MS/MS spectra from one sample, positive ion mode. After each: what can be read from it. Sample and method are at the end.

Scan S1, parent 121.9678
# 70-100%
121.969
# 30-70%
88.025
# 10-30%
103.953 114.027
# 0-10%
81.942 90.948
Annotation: Reads as inorganic or metal-containing ion. A better scan would help confirm this. (p = 0.71). RT 8.7 min.

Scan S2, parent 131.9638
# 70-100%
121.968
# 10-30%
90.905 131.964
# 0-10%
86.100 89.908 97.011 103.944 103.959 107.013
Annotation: Reads as inorganic or metal-containing ion. (p = 0.80). RT 8.8 min.

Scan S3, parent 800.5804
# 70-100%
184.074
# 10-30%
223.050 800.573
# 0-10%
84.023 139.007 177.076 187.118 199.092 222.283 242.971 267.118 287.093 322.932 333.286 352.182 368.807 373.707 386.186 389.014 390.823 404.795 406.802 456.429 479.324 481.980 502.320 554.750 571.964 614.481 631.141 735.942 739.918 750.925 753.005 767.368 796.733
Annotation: Probably PC 36:3;O, C44H82NO9P, as [M+H]+. (p = 0.75). RT 8.8 min.
Fragment ions: 184.074 C5H15NO4P+; 223.050 C10H9NO5+•; 502.320 C22H49NO9P+; 614.481 C31H69NO8P+

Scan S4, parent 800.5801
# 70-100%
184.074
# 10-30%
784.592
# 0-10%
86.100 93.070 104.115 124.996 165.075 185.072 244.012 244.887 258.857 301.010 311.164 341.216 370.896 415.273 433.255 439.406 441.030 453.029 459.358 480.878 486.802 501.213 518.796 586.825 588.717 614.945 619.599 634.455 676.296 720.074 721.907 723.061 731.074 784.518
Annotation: Probably PC 36:3;O, C44H82NO9P, as [M+H]+. (p = 0.75). RT 8.8 min.
Fragment ions: 93.070 C7H9+; 184.074 C5H15NO4P+; 311.164 C13H28O6P+

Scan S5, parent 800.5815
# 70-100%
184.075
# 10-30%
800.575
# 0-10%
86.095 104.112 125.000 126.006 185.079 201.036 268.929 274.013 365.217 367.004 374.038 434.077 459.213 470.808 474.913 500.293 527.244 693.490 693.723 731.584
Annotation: Probably PC 36:3;O, C44H82NO9P, as [M+H]+. (p = 0.78). RT 8.9 min.
Fragment ions: 125.000 C2H6O4P+; 184.075 C5H15NO4P+; 274.013 C9H9NO7P+

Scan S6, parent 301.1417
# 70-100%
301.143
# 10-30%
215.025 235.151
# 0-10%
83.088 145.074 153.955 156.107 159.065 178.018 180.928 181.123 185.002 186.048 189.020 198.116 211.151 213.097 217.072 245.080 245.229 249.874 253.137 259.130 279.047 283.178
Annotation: Best ion formula, uncertain: C16H22NaO4+. A better scan would help confirm this. RT 8.9 min.

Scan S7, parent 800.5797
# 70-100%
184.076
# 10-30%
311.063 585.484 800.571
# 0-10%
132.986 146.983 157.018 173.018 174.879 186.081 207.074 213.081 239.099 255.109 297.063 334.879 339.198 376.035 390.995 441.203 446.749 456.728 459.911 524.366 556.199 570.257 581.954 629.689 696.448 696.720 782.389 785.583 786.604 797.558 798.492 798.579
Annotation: Probably PC 36:3;O, C44H82NO9P, as [M+H]+. (p = 0.75). RT 8.9 min.
Fragment ions: 184.076 C5H15NO4P+; 339.198 C22H27O3+

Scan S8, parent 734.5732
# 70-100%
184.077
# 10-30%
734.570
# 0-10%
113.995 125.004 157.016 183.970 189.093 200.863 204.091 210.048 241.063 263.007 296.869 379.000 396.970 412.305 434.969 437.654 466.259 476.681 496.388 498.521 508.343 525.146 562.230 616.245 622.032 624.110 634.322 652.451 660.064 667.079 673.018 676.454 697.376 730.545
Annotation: Best ion formula, uncertain: C40H81NO8P+. (p = 0.86). RT 8.9 min.
Fragment ions: 184.077 C12H10NO+; 189.093 C12H13O2+; 241.063 C11H14O4P+; 466.259 C21H41NO8P+; 508.343 C25H51NO7P+; 734.570 precursor

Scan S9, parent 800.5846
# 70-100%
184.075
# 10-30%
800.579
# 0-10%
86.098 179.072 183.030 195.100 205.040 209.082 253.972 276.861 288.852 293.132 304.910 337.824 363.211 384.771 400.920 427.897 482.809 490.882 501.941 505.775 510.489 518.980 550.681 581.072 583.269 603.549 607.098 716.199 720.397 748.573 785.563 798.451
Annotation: Tentatively the lipid PC 36:3;O (C44H82NO9P, [M+H]+). A better scan would help confirm this. (p = 0.69). RT 8.9 min.
Fragment ions: 86.098 C5H12N+; 179.072 C10H11O3+; 183.030 C8H7O5+; 184.075 C5H15NO4P+; 209.082 C11H13O4+; 253.972 C5H5NO9P+; 293.132 C16H22O3P+; 363.211 C21H32O3P+; 800.579 precursor

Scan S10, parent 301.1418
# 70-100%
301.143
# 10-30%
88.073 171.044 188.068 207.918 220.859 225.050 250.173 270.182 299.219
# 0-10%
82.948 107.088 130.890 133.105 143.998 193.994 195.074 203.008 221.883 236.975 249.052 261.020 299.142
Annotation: Best ion formula, uncertain: C16H22NaO4+. A better scan would help confirm this. RT 8.9 min.

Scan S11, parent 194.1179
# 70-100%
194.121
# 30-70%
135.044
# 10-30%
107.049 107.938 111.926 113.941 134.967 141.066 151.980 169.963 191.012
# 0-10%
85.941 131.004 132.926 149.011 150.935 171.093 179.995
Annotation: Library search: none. No confident formula. Losses from the precursor: C3H9N to 135.044. RT 9.0 min.

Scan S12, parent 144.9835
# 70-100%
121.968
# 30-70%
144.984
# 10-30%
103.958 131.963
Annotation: Best ion formula, uncertain: C5H2N2NaS+. The call may need more than this one scan. Some main peaks are unassigned, so the spectrum may be mixed. RT 9.0 min.

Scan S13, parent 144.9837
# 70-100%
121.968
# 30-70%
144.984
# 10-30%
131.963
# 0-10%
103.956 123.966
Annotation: Best ion formula, uncertain: C5H2N2NaS+. The call may need more than this one scan. Some main peaks are unassigned, so the spectrum may be mixed. RT 9.1 min.

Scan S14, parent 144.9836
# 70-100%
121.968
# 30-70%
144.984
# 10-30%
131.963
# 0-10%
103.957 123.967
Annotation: Best ion formula, uncertain: C5H2N2NaS+. The call may need more than this one scan. Some main peaks are unassigned, so the spectrum may be mixed. RT 9.1 min.

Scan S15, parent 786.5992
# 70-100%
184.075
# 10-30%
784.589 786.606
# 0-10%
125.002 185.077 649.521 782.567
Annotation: The ion is C44H85NO8P+. Class: Glycerophospholipids. A better scan would help confirm this. (p = 0.98). RT 9.1 min.
Fragment ions: 184.075 C5H15NO4P+; 786.606 precursor

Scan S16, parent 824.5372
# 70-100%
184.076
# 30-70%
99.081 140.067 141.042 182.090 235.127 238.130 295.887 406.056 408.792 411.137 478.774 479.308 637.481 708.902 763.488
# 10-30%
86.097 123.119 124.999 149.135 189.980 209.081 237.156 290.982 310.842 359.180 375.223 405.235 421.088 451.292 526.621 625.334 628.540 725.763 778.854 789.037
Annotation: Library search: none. No confident formula. RT 9.2 min.

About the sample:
Instrument: maXis 4G
Study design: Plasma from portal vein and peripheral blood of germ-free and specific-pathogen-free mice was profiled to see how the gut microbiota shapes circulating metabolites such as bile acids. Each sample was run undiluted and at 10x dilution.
Run type: blank
Data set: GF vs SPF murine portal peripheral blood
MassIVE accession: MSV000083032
